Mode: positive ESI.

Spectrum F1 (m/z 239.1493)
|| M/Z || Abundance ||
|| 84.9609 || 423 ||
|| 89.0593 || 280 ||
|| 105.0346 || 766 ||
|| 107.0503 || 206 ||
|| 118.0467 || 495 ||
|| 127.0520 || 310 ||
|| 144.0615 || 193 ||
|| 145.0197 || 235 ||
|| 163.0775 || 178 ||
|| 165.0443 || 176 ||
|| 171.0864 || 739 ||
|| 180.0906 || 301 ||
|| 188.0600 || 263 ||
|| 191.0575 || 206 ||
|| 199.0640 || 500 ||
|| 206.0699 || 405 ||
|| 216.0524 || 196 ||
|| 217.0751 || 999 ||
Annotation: Ion formula probably C10H23O6+. This ion alone may not settle the call. Some main peaks are unassigned, so the spectrum may be mixed. Eluted at 1.0 min.

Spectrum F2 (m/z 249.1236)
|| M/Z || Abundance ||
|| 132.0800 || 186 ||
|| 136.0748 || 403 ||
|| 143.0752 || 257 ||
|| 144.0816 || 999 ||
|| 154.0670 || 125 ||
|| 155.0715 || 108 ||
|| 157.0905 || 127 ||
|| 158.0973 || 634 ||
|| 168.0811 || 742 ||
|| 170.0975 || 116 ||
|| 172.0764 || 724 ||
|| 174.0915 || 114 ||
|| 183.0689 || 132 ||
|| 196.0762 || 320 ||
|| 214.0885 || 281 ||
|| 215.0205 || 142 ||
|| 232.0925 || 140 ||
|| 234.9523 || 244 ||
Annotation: C13H17N2O3+; most likely C13H16N2O3 as [M+H]+. No structure assigned. Estimated probability 0.79. Eluted at 1.1 min.
Assigned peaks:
  214.0885 C13H12NO2+
  196.0762 C13H10NO+
  174.0915 C11H12NO+
  172.0764 C11H10NO+
  170.0975 C12H12N+
  168.0811 C12H10N+
  158.0973 C11H12N+
  155.0715 C8H11O3+
  154.0670 C11H8N+
  144.0816 C10H10N+
  136.0748 C8H10NO+
  132.0800 C9H10N+
Possible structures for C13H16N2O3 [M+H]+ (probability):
  2-amino-3-[2-(2-hydroxyethyl)-1H-indol-3-yl]propanoic acid, NC(Cc1c(CCO)[nH]c2ccccc12)C(=O)O: 0.26
  NC(CC12COCC1Nc1ccccc12)C(=O)O: 0.06
  NC(CC12CCOC1Nc1ccccc12)C(=O)O: 0.04
  NC(CC12OCCC1Nc1ccccc12)C(=O)O: 0.04
  none of these: 0.60

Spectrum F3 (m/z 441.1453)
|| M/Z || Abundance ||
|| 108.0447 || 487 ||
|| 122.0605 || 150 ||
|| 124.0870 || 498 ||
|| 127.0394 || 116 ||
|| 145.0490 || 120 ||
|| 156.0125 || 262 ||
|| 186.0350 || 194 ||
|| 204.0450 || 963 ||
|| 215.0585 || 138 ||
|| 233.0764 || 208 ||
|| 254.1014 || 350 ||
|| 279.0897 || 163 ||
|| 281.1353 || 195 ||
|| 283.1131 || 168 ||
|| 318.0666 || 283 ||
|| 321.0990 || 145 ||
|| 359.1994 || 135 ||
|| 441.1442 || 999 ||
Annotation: Tentatively Cc1cc(C)nc(NS(=O)(=O)c2ccc(NC3OC(CO)C(O)C(O)C3O)cc2)n1 (C18H24N4O7S, [M+H]+). Estimated probability 0.70. Eluted at 1.1 min.
Assigned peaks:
  441.1442 precursor
  318.0666 C12H16NO7S+
  283.1131 C13H19N2O3S+
  145.0490 C6H9O4+
  127.0394 C6H7O3+
  124.0870 C6H10N3+
  122.0605 C7H8NO+
  108.0447 C6H6NO+
Possible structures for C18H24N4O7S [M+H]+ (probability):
  Cc1cc(C)nc(NS(=O)(=O)c2ccc(NC3OC(CO)C(O)C(O)C3O)cc2)n1: 0.70
  none of these: 0.30

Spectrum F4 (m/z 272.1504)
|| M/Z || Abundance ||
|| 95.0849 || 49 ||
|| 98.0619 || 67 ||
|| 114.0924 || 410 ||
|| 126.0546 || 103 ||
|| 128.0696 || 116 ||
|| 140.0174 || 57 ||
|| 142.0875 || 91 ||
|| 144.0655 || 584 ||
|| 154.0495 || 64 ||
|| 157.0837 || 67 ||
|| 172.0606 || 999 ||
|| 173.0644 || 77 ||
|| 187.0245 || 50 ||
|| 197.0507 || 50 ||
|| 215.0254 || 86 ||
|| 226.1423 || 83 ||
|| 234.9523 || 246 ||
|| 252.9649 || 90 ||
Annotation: C13H22NO5+; most likely C13H21NO5 as [M+H]+. No structure assigned. Estimated probability 0.81. Eluted at 1.1 min.
Assigned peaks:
  226.1423 C12H20NO3+
  172.0606 C7H10NO4+
  154.0495 C7H8NO3+
  144.0655 C6H10NO3+
  142.0875 C7H12NO2+
  128.0696 C6H10NO2+
  126.0546 C6H8NO2+
  114.0924 C6H12NO+
  98.0619 C5H8NO+
  95.0849 C7H11+

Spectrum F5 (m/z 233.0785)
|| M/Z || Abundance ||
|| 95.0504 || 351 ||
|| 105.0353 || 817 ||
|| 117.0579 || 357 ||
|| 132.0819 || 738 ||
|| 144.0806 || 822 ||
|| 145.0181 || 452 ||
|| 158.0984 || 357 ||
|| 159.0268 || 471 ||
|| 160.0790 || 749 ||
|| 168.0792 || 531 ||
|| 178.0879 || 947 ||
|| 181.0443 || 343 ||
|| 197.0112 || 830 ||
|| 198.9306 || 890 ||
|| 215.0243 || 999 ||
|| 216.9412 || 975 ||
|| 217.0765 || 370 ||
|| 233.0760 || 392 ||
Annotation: Ion formula probably C11H14NaO4+. This ion alone may not settle the call. Some main peaks are unassigned, so the spectrum may be mixed. Eluted at 1.2 min.

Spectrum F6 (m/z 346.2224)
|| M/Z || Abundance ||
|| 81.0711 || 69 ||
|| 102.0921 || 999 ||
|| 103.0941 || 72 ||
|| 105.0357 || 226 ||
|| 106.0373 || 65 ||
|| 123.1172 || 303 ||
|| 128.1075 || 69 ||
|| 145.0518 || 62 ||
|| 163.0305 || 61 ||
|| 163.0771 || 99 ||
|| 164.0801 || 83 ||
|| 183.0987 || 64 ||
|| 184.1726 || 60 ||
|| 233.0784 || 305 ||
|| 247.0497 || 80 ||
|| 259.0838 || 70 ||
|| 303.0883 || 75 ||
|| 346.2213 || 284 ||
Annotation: C17H32NO6+; most likely C17H31NO6 as [M+H]+. No structure assigned. Estimated probability 0.86. Eluted at 1.2 min.
Assigned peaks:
  346.2213 precursor
  163.0771 C10H11O2+
  128.1075 C7H14NO+
  123.1172 C9H15+
  102.0921 C5H12NO+
  81.0711 C6H9+
Possible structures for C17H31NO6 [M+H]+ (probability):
  CC1(C)CC(OC(=O)CCC(=O)OCCO)CC(C)(C)N1CCO (in silico): 0.14
  CC1(C)CC(OCCOC(=O)CCC(=O)O)CC(C)(C)N1CCO (in silico): 0.04
  none of these: 0.82

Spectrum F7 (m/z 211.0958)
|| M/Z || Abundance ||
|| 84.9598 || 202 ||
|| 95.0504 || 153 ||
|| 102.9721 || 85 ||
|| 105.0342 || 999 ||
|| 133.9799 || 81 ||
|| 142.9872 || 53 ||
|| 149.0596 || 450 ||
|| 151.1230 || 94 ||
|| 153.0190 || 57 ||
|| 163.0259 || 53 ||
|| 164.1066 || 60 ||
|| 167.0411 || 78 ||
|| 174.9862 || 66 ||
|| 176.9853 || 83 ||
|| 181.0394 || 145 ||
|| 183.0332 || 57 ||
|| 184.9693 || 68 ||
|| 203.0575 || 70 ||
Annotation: Ion formula probably C11H15O4+. Estimated probability 0.64. Eluted at 1.2 min.
Assigned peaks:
  153.0190 C7H5O4+
  149.0596 C9H9O2+
  105.0342 C7H5O+
  95.0504 C6H7O+
Possible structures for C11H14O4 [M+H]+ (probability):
  2-(2-Hydroxyethoxy)ethyl benzoate, O=C(OCCOCCO)c1ccccc1: 0.15
  2-(1-hydroxyethoxy)ethyl benzoate, CC(O)OCCOC(=O)c1ccccc1: 0.03
  none of these: 0.82

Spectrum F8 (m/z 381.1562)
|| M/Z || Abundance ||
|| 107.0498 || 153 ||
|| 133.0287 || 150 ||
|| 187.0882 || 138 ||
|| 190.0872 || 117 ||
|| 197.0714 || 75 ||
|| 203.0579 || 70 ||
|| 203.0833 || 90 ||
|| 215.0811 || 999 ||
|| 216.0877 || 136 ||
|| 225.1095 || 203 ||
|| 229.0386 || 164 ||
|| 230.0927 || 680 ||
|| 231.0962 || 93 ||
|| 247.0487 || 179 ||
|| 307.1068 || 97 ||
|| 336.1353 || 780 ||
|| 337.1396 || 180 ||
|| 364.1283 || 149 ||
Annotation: C20H21N4O4+; most likely C20H20N4O4 as [M+H]+. No structure assigned. Estimated probability 0.81. Eluted at 1.3 min.
Assigned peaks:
  364.1283 C20H18N3O4+
  336.1353 C19H18N3O3+
  307.1068 C18H15N2O3+
  230.0927 C12H12N3O2+
  215.0811 C12H11N2O2+
  203.0833 C11H11N2O2+
  203.0579 C9H7N4O2+
  197.0714 C12H9N2O+
  190.0872 C11H12NO2+
  187.0882 C11H11N2O+
  133.0287 C8H5O2+
  107.0498 C7H7O+

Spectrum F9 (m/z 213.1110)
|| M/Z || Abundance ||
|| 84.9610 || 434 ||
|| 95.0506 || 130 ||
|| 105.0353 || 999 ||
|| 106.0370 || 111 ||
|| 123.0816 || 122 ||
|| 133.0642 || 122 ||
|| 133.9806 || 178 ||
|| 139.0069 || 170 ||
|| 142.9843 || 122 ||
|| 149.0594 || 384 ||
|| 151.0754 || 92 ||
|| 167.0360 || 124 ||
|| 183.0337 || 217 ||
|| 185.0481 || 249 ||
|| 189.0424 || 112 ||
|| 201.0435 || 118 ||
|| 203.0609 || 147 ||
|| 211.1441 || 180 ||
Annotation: Ion formula probably C11H17O4+. This scan alone may not settle the call. Some main peaks are unassigned, so the spectrum may be mixed. Eluted at 1.3 min.

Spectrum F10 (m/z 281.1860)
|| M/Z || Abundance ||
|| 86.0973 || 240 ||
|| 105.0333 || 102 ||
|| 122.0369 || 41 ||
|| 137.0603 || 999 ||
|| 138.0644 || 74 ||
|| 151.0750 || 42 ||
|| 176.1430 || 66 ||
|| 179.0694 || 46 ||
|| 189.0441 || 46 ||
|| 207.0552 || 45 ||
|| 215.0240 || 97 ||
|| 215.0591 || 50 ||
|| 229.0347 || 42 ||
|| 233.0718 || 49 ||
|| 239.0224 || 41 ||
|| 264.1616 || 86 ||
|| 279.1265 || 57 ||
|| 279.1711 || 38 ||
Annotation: C15H25N2O3+; most likely C15H24N2O3 as [M+H]+. No structure assigned. Estimated probability 0.82. Eluted at 1.3 min.
Assigned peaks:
  264.1616 C15H22NO3+
  179.0694 C10H11O3+
  176.1430 C12H18N+
  151.0750 C9H11O2+
  137.0603 C8H9O2+
  105.0333 C7H5O+
  86.0973 C5H12N+
Possible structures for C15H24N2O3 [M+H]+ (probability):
  COc1cc(CCC(=O)NCCCCCN)ccc1O (in silico): 0.17
  none of these: 0.83

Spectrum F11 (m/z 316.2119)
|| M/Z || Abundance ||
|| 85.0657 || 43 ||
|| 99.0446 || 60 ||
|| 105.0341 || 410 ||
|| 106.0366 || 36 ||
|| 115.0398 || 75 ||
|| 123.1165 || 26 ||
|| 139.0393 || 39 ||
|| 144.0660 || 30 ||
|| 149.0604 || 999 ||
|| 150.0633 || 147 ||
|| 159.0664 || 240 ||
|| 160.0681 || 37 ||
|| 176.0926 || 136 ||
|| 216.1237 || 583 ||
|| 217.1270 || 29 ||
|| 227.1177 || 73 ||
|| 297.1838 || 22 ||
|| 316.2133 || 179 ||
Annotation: Tentatively COC(=O)CCC(=O)OCCN1C(C)(C)CC(O)CC1(C)C or a related isomer (C16H29NO5, [M+H]+). Estimated probability 0.52. Eluted at 1.4 min.
Assigned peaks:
  316.2133 precursor
  216.1237 C10H18NO4+
  176.0926 C7H14NO4+
  159.0664 C7H11O4+
  149.0604 C9H9O2+
  115.0398 C5H7O3+
  105.0341 C7H5O+
  99.0446 C5H7O2+
  85.0657 C5H9O+
Possible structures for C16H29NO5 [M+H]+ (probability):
  COC(=O)CCC(=O)OCCN1C(C)(C)CC(O)CC1(C)C: 0.41
  C=C(CC(=O)OC)OOCCN1C(C)(C)CC(O)CC1(C)C: 0.07
  COC(=O)CCC(=O)OCCN1C(C)(C)CCC(O)C1(C)C: 0.05
  none of these: 0.47

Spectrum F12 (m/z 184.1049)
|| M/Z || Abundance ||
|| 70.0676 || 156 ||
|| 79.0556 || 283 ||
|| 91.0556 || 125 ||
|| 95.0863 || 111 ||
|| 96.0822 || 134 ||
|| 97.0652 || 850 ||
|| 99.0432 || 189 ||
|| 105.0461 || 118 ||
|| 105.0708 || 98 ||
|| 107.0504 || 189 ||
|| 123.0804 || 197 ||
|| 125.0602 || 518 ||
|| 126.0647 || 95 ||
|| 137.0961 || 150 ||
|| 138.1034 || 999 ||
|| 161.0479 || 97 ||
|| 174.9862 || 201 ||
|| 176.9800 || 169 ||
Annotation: Unassigned. Eluted at 1.5 min.

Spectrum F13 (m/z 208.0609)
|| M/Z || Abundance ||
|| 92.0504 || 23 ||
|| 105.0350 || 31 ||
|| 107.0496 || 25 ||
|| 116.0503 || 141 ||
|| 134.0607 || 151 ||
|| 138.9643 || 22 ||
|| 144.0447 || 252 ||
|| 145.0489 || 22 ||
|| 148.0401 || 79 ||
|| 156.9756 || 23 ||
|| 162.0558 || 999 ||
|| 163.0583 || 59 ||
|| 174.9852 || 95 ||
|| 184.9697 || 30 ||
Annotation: C10H10NO4+; most likely C10H9NO4 as [M+H]+. No structure assigned. This scan alone may not settle the call. Estimated probability 0.93. Eluted at 1.6 min.
Assigned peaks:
  162.0558 C9H8NO2+
  148.0401 C8H6NO2+
  144.0447 C9H6NO+
  134.0607 C8H8NO+
  116.0503 C8H6N+
Possible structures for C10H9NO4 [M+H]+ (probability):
  2-(7-hydroxy-2-oxo-1,3-dihydroindol-3-yl)acetic acid, O=C(O)CC1C(=O)Nc2c(O)cccc21: 0.12
  2-(6-hydroxy-2-oxo-1,3-dihydroindol-3-yl)acetic acid, O=C(O)CC1C(=O)Nc2cc(O)ccc21: 0.04
  2-(5-hydroxy-2-oxo-1,3-dihydroindol-3-yl)acetic acid, O=C(O)CC1C(=O)Nc2ccc(O)cc21 (in silico): 0.03
  none of these: 0.81

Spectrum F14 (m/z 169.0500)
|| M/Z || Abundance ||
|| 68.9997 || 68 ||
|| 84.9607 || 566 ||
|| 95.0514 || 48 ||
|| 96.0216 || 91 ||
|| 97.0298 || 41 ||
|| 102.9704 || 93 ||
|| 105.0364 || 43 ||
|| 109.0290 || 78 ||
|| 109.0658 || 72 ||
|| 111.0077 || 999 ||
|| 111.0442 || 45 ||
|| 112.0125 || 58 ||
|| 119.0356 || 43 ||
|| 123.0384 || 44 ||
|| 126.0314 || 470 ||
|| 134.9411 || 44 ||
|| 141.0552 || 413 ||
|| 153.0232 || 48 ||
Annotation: Tentatively 2,6-Dimethoxyquinone, COC1=CC(=O)C=C(OC)C1=O (C8H8O4, [M+H]+). Estimated probability 0.58. Eluted at 1.6 min.
Assigned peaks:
  141.0552 C7H9O3+
  119.0356 C4H7O4+
  111.0442 C6H7O2+
  111.0077 C5H3O3+
  109.0290 C6H5O2+
  97.0298 C5H5O2+
Possible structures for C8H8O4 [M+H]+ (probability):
  2,6-Dimethoxyquinone, COC1=CC(=O)C=C(OC)C1=O: 0.58
  2,5-Dimethoxy-1,4-benzoquinone, COC1=CC(=O)C(OC)=CC1=O: 0.14
  4,5-dimethoxycyclohexa-3,5-diene-1,2-dione, COC1=CC(=O)C(=O)C=C1OC: 0.05
  3,5-dimethoxycyclohexa-3,5-diene-1,2-dione, COC1=CC(=O)C(=O)C(OC)=C1: 0.04
  none of these: 0.19

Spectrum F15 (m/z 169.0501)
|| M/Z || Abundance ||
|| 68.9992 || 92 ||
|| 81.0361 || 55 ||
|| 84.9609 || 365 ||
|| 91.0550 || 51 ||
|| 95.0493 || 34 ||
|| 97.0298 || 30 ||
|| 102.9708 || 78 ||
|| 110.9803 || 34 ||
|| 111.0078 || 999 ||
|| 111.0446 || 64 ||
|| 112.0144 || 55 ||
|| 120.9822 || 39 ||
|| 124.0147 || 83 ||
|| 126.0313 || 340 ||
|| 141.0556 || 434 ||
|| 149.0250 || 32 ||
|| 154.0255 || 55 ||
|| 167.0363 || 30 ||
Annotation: Tentatively 2,6-Dimethoxyquinone, COC1=CC(=O)C=C(OC)C1=O (C8H8O4, [M+H]+). Estimated probability 0.59. Eluted at 1.6 min.
Assigned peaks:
  141.0556 C7H9O3+
  111.0446 C6H7O2+
  111.0078 C5H3O3+
  91.0550 C7H7+
Possible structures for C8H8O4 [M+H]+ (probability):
  2,6-Dimethoxyquinone, COC1=CC(=O)C=C(OC)C1=O: 0.59
  2,5-Dimethoxy-1,4-benzoquinone, COC1=CC(=O)C(OC)=CC1=O: 0.14
  4,5-dimethoxycyclohexa-3,5-diene-1,2-dione, COC1=CC(=O)C(=O)C=C1OC: 0.05
  3,5-dimethoxycyclohexa-3,5-diene-1,2-dione, COC1=CC(=O)C(=O)C(OC)=C1: 0.04
  none of these: 0.18

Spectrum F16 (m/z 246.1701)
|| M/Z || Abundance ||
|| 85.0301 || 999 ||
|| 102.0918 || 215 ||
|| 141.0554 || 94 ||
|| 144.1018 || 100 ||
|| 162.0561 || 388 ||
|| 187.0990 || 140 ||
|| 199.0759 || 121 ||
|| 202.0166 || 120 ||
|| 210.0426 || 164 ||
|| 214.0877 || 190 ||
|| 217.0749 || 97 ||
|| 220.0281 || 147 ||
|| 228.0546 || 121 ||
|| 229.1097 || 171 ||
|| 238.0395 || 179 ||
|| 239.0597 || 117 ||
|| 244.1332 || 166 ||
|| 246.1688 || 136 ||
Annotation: Ion formula probably C12H24NO4+. Some main peaks are unassigned, so the spectrum may be mixed. Eluted at 1.6 min.

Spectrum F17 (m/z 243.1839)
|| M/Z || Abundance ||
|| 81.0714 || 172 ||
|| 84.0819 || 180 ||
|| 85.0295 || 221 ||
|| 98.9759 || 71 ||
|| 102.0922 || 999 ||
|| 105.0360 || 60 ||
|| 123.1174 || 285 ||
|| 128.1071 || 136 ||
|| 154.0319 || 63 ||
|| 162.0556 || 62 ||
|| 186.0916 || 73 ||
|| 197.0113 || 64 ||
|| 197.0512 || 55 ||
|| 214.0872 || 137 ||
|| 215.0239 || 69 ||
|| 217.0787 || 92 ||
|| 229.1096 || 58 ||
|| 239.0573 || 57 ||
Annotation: Low-mass fragments fit 84.0819 C5H10N+, 81.0714 C6H9+. Often a marker: 84.0819 (lysine or pipecolate immonium); isomers are possible. Eluted at 1.7 min.

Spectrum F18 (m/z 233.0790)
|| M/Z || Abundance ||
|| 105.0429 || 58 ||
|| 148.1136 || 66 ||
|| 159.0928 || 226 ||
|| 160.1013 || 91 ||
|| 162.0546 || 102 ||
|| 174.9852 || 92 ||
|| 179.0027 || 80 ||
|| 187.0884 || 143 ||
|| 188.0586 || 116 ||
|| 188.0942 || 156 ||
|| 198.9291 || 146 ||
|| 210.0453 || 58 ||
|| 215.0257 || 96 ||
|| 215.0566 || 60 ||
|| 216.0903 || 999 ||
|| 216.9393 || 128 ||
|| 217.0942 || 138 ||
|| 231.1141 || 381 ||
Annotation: Ion formula probably C11H14NaO4+. This ion alone may not settle the call. Some main peaks are unassigned, so the spectrum may be mixed. Eluted at 1.7 min.

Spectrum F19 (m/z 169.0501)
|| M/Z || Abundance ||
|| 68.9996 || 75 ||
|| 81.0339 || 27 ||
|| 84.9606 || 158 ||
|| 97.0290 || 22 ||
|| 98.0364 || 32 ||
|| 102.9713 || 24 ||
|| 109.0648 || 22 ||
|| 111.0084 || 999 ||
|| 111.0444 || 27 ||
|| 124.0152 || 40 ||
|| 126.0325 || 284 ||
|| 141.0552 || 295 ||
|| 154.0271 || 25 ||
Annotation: Tentatively 2,6-Dimethoxyquinone, COC1=CC(=O)C=C(OC)C1=O (C8H8O4, [M+H]+). Estimated probability 0.60. Eluted at 1.7 min.
Assigned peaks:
  141.0552 C7H9O3+
  111.0084 C5H3O3+
Possible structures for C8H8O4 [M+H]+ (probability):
  2,6-Dimethoxyquinone, COC1=CC(=O)C=C(OC)C1=O: 0.60
  2,5-Dimethoxy-1,4-benzoquinone, COC1=CC(=O)C(OC)=CC1=O: 0.14
  4,5-dimethoxycyclohexa-3,5-diene-1,2-dione, COC1=CC(=O)C(=O)C=C1OC: 0.05
  3,5-dimethoxycyclohexa-3,5-diene-1,2-dione, COC1=CC(=O)C(=O)C(OC)=C1: 0.04
  none of these: 0.17

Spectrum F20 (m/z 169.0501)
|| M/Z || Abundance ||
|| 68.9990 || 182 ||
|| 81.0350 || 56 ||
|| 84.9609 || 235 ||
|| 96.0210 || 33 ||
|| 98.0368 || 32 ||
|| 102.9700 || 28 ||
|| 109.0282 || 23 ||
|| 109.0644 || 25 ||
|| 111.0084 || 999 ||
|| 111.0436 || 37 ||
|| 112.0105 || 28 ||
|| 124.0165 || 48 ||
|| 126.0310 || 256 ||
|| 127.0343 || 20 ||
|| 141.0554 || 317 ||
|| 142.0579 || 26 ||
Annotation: Tentatively 2,6-Dimethoxyquinone, COC1=CC(=O)C=C(OC)C1=O (C8H8O4, [M+H]+). Class: Organooxygen compounds. Estimated probability 0.60. Eluted at 1.7 min.
Assigned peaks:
  141.0554 C7H9O3+
  111.0084 C5H3O3+
  81.0350 C5H5O+
  68.9990 C3HO2+
Possible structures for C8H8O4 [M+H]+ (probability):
  2,6-Dimethoxyquinone, COC1=CC(=O)C=C(OC)C1=O: 0.60
  2,5-Dimethoxy-1,4-benzoquinone, COC1=CC(=O)C(OC)=CC1=O: 0.14
  4,5-dimethoxycyclohexa-3,5-diene-1,2-dione, COC1=CC(=O)C(=O)C=C1OC: 0.05
  3,5-dimethoxycyclohexa-3,5-diene-1,2-dione, COC1=CC(=O)C(=O)C(OC)=C1: 0.04
  none of these: 0.17

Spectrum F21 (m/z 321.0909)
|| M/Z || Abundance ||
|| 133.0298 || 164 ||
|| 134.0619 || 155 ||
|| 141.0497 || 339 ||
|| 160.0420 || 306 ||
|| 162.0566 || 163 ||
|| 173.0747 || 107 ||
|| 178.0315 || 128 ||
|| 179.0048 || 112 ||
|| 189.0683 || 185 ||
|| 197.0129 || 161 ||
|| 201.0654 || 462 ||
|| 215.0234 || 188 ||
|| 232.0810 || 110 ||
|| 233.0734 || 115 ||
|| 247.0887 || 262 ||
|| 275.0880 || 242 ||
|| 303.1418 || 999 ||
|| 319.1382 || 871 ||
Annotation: Losses from the precursor: CH2O2 to 275.0880, C2H2O3 to 247.0887. Eluted at 1.8 min.

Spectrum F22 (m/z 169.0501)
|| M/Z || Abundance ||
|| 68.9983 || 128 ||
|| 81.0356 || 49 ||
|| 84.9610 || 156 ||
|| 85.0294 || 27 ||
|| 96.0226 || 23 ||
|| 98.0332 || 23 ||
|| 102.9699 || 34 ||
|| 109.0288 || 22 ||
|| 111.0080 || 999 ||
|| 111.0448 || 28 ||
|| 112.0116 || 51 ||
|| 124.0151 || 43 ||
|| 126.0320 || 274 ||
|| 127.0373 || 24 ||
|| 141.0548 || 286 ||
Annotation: Tentatively 2,6-Dimethoxyquinone, COC1=CC(=O)C=C(OC)C1=O (C8H8O4, [M+H]+). Class: Organooxygen compounds. Estimated probability 0.60. Eluted at 1.9 min.
Assigned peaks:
  141.0548 C7H9O3+
  111.0080 C5H3O3+
  81.0356 C5H5O+
  68.9983 C3HO2+
Possible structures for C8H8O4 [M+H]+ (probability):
  2,6-Dimethoxyquinone, COC1=CC(=O)C=C(OC)C1=O: 0.60
  2,5-Dimethoxy-1,4-benzoquinone, COC1=CC(=O)C(OC)=CC1=O: 0.14
  4,5-dimethoxycyclohexa-3,5-diene-1,2-dione, COC1=CC(=O)C(=O)C=C1OC: 0.05
  3,5-dimethoxycyclohexa-3,5-diene-1,2-dione, COC1=CC(=O)C(=O)C(OC)=C1: 0.04
  none of these: 0.17

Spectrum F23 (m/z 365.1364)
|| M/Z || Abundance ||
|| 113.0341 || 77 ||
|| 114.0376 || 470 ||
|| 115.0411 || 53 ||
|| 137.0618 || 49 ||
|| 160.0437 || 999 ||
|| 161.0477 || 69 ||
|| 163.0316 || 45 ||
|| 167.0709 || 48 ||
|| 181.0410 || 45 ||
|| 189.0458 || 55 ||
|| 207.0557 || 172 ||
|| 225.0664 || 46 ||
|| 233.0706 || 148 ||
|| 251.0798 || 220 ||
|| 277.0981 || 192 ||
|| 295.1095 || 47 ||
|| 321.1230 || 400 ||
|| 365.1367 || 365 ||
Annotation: Ion formula probably C20H22NaO5+. This ion alone may not settle the call. Some main peaks are unassigned, so the spectrum may be mixed. Eluted at 2.0 min.

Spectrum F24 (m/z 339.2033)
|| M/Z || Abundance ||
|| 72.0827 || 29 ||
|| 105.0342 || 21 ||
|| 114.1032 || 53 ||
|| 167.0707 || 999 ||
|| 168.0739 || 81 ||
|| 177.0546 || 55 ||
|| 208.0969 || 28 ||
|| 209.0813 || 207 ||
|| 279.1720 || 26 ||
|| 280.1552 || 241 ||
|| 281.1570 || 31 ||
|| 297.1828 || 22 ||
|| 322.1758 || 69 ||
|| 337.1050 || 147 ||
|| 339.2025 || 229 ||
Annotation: Ranked ion formulas (unconfirmed): C16H27N4O4+, score 0.58. Top candidate: [M+H]+ of C16H26N4O4. Under C16H27N4O4+: assigned ions: 322.1758 C16H24N3O4+, 280.1552 C15H22NO4+, 209.0813 C11H13O4+, 177.0546 C10H9O3+, 167.0707 C9H11O3+, 114.1032 C5H12N3+. Eluted at 2.2 min.

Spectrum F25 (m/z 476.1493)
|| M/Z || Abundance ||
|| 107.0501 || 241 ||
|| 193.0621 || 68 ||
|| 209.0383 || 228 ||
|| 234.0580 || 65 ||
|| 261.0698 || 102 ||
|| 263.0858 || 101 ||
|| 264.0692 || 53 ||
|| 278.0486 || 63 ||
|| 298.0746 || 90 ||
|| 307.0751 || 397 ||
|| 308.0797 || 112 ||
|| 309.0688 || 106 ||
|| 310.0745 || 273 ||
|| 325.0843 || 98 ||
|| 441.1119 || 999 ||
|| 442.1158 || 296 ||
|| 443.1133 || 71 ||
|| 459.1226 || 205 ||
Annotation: Ion formula probably C22H26N3O7S+. Estimated probability 0.76. Eluted at 2.2 min.
Assigned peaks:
  459.1226 C22H23N2O7S+
  441.1119 C22H21N2O6S+
  193.0621 C9H9N2O3+
  107.0501 C7H7O+

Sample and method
Species: Homo sapiens
Mass spectrometer: impact
Run details: clinical group: healthy; material: feces; method: C18 reverse phase, positive ESI, Bruker Maxis Impact; extract: methanol-water (1:1)
Project: SEED Grants - - Fecal
